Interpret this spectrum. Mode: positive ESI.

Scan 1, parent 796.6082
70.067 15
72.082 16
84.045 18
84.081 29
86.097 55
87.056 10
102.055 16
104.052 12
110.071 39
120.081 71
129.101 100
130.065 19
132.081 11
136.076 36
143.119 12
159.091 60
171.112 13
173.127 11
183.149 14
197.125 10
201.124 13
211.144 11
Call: By mass alone: 159.091 C10H11N2+, 136.076 C8H10NO+, 132.081 C9H10N+, 130.065 C9H8N+, 120.081 C8H10N+, 102.055 C4H8NO2+, 84.081 C5H10N+, 84.045 C4H6NO+. Often a marker: 159.091 (tryptophan immonium), 136.076 (tyrosine immonium), 130.065 (indole methylene); isomers are possible. No confident formula. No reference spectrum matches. Elutes at 308 s.

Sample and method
Organism or sample type: Rattus sp.
MS platform: maXis
Preparation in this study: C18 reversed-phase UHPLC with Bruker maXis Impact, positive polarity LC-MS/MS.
Material: pelvic floor muscle
Extract: dilution 1X
Project: Rat Pelvic Floor Muscles Test Dataset Upload 2
